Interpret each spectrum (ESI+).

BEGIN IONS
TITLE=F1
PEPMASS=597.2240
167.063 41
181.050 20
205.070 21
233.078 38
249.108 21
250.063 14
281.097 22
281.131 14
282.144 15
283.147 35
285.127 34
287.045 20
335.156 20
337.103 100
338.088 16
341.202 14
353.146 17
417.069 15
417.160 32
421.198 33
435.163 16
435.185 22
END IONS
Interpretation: Precursor loses C6H8O6 to 421.198, C6H12O6 to 417.160. RT = 2.9 min

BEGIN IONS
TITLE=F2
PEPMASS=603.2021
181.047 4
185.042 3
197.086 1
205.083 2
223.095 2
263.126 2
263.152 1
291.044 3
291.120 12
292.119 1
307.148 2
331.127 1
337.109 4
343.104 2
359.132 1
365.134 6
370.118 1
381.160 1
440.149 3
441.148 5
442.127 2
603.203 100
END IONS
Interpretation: Best ion formula, uncertain: C28H36NaO13+. Estimated probability 0.69. RT = 3.1 min.
Assigned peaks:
603.203: C28H36NaO13+ (precursor)
441.148: C22H26NaO8+
365.134: C20H22NaO5+
343.104: C15H19O9+
205.083: C10H14NaO3+
185.042: C6H10NaO5+
181.047: C7H10NaO4+

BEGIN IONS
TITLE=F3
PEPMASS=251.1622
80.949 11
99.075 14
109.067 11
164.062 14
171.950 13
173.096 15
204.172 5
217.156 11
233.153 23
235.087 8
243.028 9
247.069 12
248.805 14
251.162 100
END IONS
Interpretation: Precursor loses H2O to 233.153. RT = 3.4 min

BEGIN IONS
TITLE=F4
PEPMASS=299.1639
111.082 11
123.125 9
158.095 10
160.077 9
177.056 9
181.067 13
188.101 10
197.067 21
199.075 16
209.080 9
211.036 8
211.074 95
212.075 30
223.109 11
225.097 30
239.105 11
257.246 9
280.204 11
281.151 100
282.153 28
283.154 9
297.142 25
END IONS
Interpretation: Best ion formula, uncertain: C19H23O3+. Estimated probability 0.83. RT = 3.8 min.
Ranked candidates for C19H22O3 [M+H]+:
Deoxyneocryptotanshinone, CC(C)C1=C(O)c2ccc3c(c2C(=O)C1=O)CCCC3(C)C (0.10)
CC(CO)C1=Cc2ccc3c(c2C(=O)C1=O)CCCC3(C)C (0.05)
not listed (0.85)
Assigned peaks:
281.151: C19H21O2+ (H2O lost)
239.105: C16H15O2+ (C3H8O lost)
211.074: C14H11O2+ (C5H12O lost)
199.075: C13H11O2+
177.056: C10H9O3+

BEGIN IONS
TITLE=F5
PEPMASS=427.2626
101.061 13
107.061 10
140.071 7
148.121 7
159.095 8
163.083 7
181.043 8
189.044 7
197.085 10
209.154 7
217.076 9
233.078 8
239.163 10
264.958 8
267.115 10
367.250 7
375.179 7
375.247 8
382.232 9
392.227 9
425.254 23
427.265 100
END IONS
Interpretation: Precursor loses H2O + NH3 to 392.227. RT = 4.0 min

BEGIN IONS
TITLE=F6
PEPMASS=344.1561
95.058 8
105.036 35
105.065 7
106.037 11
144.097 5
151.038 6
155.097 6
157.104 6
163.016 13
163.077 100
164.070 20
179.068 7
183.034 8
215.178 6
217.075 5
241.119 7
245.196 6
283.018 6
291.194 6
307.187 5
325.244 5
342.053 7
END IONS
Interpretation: Tentatively Di(propylene glycol) dibenzoate, CC(COCC(C)OC(=O)c1ccccc1)OC(=O)c1ccccc1 (C20H22O5, [M+H]+). The selected precursor is its M+1 isotope peak. Estimated probability 0.63. RT = 4.5 min

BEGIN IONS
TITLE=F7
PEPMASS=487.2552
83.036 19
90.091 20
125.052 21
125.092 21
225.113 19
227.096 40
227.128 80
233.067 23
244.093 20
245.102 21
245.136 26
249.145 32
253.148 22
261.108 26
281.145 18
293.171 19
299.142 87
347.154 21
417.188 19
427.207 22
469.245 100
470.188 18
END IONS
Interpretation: Precursor loses H2O to 469.245. By mass alone: 90.091 C4H12NO+. Ranked ion formulas (unconfirmed): C25H35N4O6+ (score 0.18, explains 92%). RT = 4.6 min

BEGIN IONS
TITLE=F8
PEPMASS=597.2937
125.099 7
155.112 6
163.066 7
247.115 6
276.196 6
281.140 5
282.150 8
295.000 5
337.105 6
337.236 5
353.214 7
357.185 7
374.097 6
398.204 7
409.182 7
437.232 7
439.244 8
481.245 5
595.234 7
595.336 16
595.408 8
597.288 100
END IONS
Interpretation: Best ion formula, uncertain: C28H46NaO12+. Another ion of the same compound would help confirm this. RT = 4.9 min

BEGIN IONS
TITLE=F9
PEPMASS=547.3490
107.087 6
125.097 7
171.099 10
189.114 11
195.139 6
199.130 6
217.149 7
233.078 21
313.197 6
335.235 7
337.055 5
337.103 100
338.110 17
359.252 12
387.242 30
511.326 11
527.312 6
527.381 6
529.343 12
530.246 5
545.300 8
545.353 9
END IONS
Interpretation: Precursor loses H2O to 529.343, 2 H2O to 511.326. By mass alone: 107.087 C8H11+. RT = 5.1 min

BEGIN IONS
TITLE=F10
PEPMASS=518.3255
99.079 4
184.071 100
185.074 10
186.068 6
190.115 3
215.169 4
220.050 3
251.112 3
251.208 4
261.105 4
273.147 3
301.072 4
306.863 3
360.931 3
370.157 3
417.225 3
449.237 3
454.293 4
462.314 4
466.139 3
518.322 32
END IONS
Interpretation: Best ion formula, uncertain: C26H49NO7P+. Class: Glycerophospholipids. Estimated probability 0.63. RT = 5.3 min.
Assigned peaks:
518.322: C26H49NO7P+ (precursor)
454.293: C21H45NO7P+ (C5H4 lost)
184.071: C5H15NO4P+

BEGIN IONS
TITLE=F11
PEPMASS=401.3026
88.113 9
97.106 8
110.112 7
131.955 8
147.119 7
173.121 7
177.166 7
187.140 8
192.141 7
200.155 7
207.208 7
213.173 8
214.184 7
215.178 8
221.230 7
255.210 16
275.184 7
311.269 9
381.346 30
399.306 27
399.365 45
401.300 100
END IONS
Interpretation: Best ion formula, uncertain: C24H42NaO3+. Another ion of the same compound would help confirm this. RT = 7.6 min

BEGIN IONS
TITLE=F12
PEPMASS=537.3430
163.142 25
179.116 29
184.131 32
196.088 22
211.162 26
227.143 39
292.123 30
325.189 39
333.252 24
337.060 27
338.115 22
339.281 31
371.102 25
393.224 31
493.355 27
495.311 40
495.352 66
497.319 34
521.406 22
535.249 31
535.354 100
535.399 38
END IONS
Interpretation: Precursor loses CO2 to 493.355. RT = 7.6 min

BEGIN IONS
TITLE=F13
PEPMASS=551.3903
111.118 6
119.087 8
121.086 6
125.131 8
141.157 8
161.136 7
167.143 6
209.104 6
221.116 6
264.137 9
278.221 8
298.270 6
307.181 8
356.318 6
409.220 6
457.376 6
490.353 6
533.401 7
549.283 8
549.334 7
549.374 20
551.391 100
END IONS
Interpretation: By mass alone: 125.131 C9H17+, 111.118 C8H15+. RT = 8.3 min

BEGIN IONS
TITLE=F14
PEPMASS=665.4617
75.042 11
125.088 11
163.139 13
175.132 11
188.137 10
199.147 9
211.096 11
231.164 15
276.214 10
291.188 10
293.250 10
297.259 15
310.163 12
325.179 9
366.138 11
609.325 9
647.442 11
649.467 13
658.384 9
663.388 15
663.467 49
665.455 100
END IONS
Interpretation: Best ion formula, uncertain: C36H66NaO9+. Another ion of the same compound would help confirm this. RT = 8.3 min

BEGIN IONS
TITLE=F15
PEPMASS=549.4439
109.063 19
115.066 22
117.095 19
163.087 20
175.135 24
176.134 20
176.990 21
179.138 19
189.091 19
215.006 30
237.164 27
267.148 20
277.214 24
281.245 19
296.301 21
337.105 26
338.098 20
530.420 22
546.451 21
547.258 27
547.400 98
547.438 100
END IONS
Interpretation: Best ion formula, uncertain: C32H62NaO5+. Another ion of the same compound would help confirm this. Much of the strong signal is not assigned to this ion. RT = 9.0 min

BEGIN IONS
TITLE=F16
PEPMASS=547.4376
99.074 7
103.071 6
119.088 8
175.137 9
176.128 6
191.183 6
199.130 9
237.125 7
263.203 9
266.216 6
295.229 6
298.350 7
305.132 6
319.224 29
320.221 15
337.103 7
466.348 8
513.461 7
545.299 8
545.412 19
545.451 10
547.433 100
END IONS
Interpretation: Best ion formula, uncertain: C32H60NaO5+. Another ion of the same compound would help confirm this. RT = 9.1 min

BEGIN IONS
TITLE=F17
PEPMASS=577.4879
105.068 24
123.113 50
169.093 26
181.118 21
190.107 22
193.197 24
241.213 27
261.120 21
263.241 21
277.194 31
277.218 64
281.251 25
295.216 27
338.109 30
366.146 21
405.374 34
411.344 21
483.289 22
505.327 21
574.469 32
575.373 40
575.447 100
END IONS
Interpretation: Best ion formula, uncertain: C36H65O5+. A better scan would help confirm this. Much of the strong signal is not assigned to this ion. RT = 9.4 min

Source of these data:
Species: Homo sapiens
Instrument: maXis
Preparation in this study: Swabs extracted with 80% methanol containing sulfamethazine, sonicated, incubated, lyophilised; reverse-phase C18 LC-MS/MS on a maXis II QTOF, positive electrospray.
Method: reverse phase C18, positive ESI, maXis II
Extract: 80% methanol
Treatment: decomposition of donor body outdoors
Material: skin swab
Clinical group: deceased
Project: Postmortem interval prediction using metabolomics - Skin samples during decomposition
